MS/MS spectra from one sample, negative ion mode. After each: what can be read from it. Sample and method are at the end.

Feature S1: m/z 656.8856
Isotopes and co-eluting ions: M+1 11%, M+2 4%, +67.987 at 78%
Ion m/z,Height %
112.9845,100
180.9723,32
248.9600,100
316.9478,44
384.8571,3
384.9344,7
Likely inorganic or metal-containing ion. RT = 1241 s CE 25.

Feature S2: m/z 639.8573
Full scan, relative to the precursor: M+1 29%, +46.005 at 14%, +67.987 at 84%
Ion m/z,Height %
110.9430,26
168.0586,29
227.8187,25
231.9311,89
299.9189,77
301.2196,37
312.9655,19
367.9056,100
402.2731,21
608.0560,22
Likely inorganic or metal-containing ion. RT = 1242 s CE 25.

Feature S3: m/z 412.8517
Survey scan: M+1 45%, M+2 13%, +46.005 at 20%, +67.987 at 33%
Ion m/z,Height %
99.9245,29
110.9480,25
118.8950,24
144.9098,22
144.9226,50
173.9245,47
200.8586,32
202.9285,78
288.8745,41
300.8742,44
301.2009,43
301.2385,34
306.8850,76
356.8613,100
Likely inorganic or metal-containing ion. RT = 1243 s CE 25.

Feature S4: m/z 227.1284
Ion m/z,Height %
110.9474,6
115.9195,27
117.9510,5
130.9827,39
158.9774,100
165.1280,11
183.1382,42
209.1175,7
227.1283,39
The ion is C12H19O4-. The spectrum may be mixed. RT = 1243 s CE 25.

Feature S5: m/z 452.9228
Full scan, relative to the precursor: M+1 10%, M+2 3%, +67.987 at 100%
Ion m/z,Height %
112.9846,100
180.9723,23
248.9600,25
Likely inorganic or metal-containing ion. RT = 1243 s CE 25.

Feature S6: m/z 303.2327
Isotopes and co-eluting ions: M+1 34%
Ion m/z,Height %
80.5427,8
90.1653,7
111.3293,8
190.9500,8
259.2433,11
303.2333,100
Tentative composition C20H31O2-. This scan alone may not settle the call. RT = 1244 s CE 25.

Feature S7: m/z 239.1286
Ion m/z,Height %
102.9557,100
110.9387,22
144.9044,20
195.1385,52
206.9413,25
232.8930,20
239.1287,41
Tentative composition C13H19O4-. This ion alone may not settle the call. The spectrum may be mixed. RT = 1245 s CE 25.

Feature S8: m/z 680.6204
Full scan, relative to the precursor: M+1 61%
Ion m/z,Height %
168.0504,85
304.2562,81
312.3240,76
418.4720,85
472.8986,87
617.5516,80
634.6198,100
Tentative composition C42H82NO5-. Much of the strong signal is not assigned to this ion. RT = 1246 s CE 25.

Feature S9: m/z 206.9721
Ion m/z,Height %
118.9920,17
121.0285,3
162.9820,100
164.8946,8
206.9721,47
Likely inorganic or metal-containing ion. This scan alone may not settle the call. The spectrum may be mixed. RT = 1251 s CE 25.

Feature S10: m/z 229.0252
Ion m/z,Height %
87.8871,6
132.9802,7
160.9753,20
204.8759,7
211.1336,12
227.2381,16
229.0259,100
Likely inorganic or metal-containing ion. The spectrum may be mixed. RT = 1251 s CE 25.

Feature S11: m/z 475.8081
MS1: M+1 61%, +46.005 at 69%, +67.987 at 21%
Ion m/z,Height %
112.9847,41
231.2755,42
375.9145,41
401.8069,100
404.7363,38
Likely inorganic or metal-containing ion. RT = 1251 s CE 25.

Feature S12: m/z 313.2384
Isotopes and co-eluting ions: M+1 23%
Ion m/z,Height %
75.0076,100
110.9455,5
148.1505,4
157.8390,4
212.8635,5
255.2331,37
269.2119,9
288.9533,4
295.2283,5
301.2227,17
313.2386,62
Likely formula C18H34O4 ([M-H]-, ion C18H33O4-). RT = 1252 s CE 25.

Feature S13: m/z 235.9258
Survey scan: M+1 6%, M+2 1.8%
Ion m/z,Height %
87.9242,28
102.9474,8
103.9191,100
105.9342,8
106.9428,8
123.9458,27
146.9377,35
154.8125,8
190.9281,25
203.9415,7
Likely inorganic or metal-containing ion. RT = 1252 s CE 25.

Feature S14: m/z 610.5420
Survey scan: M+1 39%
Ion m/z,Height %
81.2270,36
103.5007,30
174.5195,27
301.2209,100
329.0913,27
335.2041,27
Tentative composition C37H72NO5-. This scan alone may not settle the call. Much of the strong signal is not assigned to this ion. RT = 1252 s CE 25.

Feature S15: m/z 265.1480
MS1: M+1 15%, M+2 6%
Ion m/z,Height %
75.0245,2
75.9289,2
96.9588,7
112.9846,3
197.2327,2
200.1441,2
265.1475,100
Tentative composition C12H25O4S-. This scan alone may not settle the call. RT = 1255 s CE 25.

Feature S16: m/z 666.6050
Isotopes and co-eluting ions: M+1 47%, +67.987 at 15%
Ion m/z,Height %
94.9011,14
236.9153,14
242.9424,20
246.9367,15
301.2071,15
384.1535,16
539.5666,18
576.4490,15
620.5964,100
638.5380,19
Tentative composition C41H80NO5-. RT = 1257 s CE 25.

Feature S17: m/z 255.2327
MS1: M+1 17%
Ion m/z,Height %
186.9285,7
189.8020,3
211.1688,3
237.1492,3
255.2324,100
Tentative composition C16H31O2-. This scan alone may not settle the call. RT = 1257 s CE 25.

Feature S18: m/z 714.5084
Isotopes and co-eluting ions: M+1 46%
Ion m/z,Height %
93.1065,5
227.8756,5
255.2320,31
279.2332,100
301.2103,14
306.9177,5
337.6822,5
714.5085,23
Likely formula C39H74NO8P ([M-H]-, ion C39H73NO8P-). Likely class: Glycerophospholipids. RT = 1258 s CE 25.
Assigned peaks: 255.2320 C16H31O2-; 279.2332 C18H31O2-; 714.5085 C39H73NO8P- precursor

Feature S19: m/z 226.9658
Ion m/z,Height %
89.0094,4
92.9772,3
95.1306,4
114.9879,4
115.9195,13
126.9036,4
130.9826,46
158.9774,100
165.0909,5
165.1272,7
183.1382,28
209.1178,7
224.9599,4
Likely inorganic or metal-containing ion. The spectrum may be mixed. RT = 1261 s CE 25.

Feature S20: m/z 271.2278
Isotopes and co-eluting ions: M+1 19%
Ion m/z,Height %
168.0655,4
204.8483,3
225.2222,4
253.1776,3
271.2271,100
The ion is C16H31O3-. RT = 1262 s CE 25.

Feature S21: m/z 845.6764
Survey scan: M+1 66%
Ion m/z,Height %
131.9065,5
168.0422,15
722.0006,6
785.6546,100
The ion is C47H94N2O8P-. RT = 1263 s CE 25.
Assigned peaks: 168.0422 C4H11NO4P-; 785.6546 C45H90N2O6P- (C2H4O2 lost)

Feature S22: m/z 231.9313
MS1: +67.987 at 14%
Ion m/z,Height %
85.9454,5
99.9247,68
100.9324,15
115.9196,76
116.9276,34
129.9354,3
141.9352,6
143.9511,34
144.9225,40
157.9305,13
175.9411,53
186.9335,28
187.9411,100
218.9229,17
Likely inorganic or metal-containing ion. RT = 1263 s CE 25.

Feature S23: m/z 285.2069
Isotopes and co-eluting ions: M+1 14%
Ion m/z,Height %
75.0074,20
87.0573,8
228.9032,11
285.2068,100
Tentative composition C16H29O4-. RT = 1264 s CE 25.

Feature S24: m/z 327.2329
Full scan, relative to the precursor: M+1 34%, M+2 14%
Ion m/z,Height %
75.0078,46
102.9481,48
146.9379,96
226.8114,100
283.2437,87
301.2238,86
Tentative composition C22H31O2-. This scan alone may not settle the call. Much of the strong signal is not assigned to this ion. RT = 1264 s CE 25.

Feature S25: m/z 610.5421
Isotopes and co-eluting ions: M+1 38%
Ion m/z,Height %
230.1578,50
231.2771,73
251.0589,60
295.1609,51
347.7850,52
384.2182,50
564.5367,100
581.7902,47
The ion is C37H72NO5-. Much of the strong signal is not assigned to this ion. RT = 1266 s CE 25.

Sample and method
Sample origin: Mus musculus
Instrument: Thermo Q Exactive Plus Orbitrap
Preparation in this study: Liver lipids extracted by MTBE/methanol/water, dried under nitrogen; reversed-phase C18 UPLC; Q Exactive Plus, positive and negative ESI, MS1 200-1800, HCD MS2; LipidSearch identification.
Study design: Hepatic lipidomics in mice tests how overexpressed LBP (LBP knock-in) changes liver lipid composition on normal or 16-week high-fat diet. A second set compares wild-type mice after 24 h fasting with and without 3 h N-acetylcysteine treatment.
Genotype: wild type
Material: liver
Treatment: 24 h fasting then N-acetylcysteine
Time: 3 h NAC
Method: negative mode, reversed phase C18
Data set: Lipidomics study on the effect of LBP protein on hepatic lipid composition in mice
